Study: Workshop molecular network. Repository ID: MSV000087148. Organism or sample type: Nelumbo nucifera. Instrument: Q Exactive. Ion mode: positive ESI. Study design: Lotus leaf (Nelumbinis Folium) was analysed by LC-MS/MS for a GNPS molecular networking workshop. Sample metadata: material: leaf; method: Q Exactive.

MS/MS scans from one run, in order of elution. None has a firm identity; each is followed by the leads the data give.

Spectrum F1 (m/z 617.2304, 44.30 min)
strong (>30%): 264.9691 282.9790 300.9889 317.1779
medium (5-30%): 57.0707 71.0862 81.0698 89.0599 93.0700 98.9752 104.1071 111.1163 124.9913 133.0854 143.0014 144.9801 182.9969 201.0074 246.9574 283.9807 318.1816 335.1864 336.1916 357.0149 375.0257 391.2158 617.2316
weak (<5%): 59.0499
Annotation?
Fragments with one fitting formula: 104.1071 C5H14NO+, 93.0700 C7H9+, 89.0599 C4H9O2+. Possible markers: 89.0599 (polyethylene glycol unit). Tentative formulas, best first: C26H41N4O9S2+, score 0.11.

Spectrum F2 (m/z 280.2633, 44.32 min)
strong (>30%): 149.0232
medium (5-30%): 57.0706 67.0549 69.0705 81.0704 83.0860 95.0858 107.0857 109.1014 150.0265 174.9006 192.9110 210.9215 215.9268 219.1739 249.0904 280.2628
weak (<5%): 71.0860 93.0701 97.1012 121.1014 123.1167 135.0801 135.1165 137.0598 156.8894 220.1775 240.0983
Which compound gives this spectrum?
Fragments: 95.0858 C7H11+, 81.0704 C6H9+, 57.0706 C4H9+. C18H34NO+; most likely C18H30O as [M+NH4]+. No structure assigned. Much of the strong signal is not assigned to this ion.

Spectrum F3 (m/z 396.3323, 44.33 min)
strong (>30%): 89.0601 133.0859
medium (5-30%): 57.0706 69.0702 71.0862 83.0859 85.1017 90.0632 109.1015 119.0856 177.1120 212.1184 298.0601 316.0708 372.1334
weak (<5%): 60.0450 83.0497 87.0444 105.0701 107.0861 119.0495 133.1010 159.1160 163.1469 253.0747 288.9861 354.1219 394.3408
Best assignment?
Tentatively 2-[2-[2-[2-(2-decoxyethoxy)ethoxy]ethoxy]ethoxy]ethanol, CCCCCCCCCCOCCOCCOCCOCCOCCO or a related isomer (C20H42O6, [M+NH4]+). Class: Organooxygen compounds. (p = 0.51).
Possible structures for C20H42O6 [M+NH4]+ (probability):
- 16% 2-[2-[2-[2-(2-decoxyethoxy)ethoxy]ethoxy]ethoxy]ethanol, CCCCCCCCCCOCCOCCOCCOCCOCCO
- 84% none of these

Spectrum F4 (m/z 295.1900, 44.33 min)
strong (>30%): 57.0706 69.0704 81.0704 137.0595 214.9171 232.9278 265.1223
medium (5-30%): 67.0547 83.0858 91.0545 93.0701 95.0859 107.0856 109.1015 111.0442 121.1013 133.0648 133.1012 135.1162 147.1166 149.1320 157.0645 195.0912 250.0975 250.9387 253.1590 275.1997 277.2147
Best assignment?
Losses from the precursor: C6H10O4 to 149.1320. Peaks explained: 137.0595 C8H9O2+, 69.0704 C5H9+, 57.0706 C4H9+. C17H27O4+; most likely C17H26O4 as [M+H]+. No structure assigned. (p = 0.77).
Possible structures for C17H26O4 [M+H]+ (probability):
- 7% 6-Gingerol, CCCCCC(O)CC(=O)CCc1ccc(O)c(OC)c1
- 5% Nordihydrocapsiate, COc1cc(COC(=O)CCCCCC(C)C)ccc1O
- 88% none of these

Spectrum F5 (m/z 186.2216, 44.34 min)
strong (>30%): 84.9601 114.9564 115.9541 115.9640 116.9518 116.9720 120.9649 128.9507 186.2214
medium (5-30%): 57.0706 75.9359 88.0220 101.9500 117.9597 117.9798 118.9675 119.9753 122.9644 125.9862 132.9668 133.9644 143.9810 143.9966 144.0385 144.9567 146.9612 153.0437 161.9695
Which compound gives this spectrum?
Likely inorganic or metal-containing ion. (p = 0.80)

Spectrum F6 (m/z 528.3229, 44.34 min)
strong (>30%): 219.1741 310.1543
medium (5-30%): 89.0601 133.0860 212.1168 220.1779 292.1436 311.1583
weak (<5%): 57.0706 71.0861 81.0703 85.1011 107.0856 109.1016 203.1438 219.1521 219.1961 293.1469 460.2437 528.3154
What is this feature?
Fragments with one fitting formula: 133.0860 C6H13O3+, 89.0601 C4H9O2+.

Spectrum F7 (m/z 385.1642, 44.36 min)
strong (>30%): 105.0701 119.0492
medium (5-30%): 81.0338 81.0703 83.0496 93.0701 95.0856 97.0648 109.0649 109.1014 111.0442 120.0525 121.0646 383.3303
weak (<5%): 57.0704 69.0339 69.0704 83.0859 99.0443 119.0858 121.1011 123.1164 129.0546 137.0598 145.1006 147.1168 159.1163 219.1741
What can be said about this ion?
Fragments with one fitting formula: 121.0646 C8H9O+, 111.0442 C6H7O2+, 105.0701 C8H9+. Tentative formulas, best first: C22H25O6+, score 0.86.

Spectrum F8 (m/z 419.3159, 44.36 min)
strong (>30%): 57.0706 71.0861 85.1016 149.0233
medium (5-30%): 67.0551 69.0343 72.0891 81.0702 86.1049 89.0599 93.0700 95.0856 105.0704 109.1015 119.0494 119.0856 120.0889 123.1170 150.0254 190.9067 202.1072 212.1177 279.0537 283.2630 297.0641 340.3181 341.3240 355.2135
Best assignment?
Tentatively Diisononyl phthalate, CC(C)CCCCCCOC(=O)c1ccccc1C(=O)OCCCCCCC(C)C or a related isomer (C26H42O4, [M+H]+). Class: Benzene and substituted derivatives. (p = 0.59).
Possible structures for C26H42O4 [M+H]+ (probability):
- 59% Diisononyl phthalate, CC(C)CCCCCCOC(=O)c1ccccc1C(=O)OCCCCCCC(C)C
- 4% Bis(3,5,5-trimethylhexyl) phthalate, CC(CCOC(=O)c1ccccc1C(=O)OCCC(C)CC(C)(C)C)CC(C)(C)C
- 37% none of these

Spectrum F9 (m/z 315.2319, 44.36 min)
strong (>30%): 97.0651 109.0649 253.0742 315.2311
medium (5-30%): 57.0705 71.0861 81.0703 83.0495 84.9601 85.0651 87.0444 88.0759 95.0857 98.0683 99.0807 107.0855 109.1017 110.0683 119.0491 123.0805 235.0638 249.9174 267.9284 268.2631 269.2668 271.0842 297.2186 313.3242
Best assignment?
Ion formula C21H31O2+; adduct and structure open.

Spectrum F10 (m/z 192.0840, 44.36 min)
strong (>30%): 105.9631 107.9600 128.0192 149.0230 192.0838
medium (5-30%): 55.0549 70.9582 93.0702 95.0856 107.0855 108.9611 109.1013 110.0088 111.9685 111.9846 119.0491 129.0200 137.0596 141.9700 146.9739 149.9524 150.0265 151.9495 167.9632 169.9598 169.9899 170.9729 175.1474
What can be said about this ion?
Fragments with one fitting formula: 107.0855 C8H11+, 93.0702 C7H9+.

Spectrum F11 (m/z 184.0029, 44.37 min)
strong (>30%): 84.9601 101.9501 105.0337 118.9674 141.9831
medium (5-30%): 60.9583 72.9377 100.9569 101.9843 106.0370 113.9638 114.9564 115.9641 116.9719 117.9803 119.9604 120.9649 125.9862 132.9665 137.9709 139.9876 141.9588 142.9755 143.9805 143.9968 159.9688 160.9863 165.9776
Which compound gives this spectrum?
Likely inorganic or metal-containing ion. (p = 0.80)

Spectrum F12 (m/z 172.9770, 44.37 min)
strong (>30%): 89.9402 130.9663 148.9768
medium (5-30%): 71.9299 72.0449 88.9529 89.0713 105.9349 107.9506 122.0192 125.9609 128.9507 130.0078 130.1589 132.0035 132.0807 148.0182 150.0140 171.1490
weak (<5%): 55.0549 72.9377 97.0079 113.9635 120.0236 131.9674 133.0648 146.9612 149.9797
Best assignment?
Likely inorganic or metal-containing ion. (p = 0.80)

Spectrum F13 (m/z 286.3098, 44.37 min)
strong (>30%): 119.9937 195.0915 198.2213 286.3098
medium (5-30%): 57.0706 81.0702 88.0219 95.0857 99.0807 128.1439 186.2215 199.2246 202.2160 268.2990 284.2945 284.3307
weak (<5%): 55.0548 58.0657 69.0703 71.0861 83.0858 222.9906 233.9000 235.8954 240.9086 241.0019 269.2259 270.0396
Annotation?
Fragments with one fitting formula: 128.1439 C8H18N+, 81.0702 C6H9+.

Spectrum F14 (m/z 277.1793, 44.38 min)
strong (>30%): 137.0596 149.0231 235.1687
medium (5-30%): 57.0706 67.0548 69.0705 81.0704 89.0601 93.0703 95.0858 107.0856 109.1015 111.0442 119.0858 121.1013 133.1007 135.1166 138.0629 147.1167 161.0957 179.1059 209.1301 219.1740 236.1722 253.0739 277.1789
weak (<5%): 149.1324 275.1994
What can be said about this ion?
Losses from the precursor: C2H2O to 235.1687. Fragment formulas: 235.1687 C15H23O2+, 219.1740 C15H23O+, 149.0231 C8H5O3+, 137.0596 C8H9O2+. C17H25O3+; most likely C17H24O3 as [M+H]+. No structure assigned. (p = 0.72)

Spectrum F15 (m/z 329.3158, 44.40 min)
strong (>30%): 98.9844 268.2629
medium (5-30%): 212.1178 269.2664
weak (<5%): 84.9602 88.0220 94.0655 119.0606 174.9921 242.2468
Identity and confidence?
Tentatively N,N-dimethyl-3-(tetradecanoylamino)propan-1-amine oxide, CCCCCCCCCCCCCC(=O)NCCC[N+](C)(C)[O-] or a related isomer (C19H40N2O2, [M+H]+). Class: Fatty Acyls. (p = 0.54).
Possible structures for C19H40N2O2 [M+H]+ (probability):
- 54% N,N-dimethyl-3-(tetradecanoylamino)propan-1-amine oxide, CCCCCCCCCCCCCC(=O)NCCC[N+](C)(C)[O-]
- 46% none of these

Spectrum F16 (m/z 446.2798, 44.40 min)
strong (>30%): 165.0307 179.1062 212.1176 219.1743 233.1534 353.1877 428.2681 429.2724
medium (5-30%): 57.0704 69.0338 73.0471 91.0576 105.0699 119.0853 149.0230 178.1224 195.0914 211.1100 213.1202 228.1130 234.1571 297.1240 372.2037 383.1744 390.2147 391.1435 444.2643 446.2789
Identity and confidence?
Fragments with one fitting formula: 149.0230 C8H5O3+, 105.0699 C8H9+, 57.0704 C4H9+. Possible markers: 149.0230 (phthalate).

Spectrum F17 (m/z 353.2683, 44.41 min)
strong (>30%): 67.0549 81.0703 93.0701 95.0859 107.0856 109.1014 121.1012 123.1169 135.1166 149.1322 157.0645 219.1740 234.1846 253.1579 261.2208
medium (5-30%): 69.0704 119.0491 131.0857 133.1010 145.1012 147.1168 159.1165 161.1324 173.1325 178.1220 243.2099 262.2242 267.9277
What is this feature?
A weak lead: MG 18:3, C21H36O4, [M+H]+. (p = 0.60)

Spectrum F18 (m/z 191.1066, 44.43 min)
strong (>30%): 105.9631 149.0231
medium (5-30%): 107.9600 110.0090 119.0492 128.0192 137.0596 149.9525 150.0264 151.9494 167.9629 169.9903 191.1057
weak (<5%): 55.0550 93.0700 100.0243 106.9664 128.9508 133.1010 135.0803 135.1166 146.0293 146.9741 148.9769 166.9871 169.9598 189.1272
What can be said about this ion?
Tentative composition C12H15O2+. This spectrum alone may not be enough to confirm it. Much of the strong signal is not assigned to this ion.

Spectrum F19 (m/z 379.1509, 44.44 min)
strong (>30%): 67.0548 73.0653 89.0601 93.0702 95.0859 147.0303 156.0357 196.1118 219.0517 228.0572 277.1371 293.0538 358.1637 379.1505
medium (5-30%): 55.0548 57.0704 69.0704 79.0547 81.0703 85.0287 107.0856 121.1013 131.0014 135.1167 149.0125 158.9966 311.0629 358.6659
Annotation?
Fragments with one fitting formula: 95.0859 C7H11+, 89.0601 C4H9O2+, 73.0653 C4H9O+. Possible markers: 89.0601 (polyethylene glycol unit).
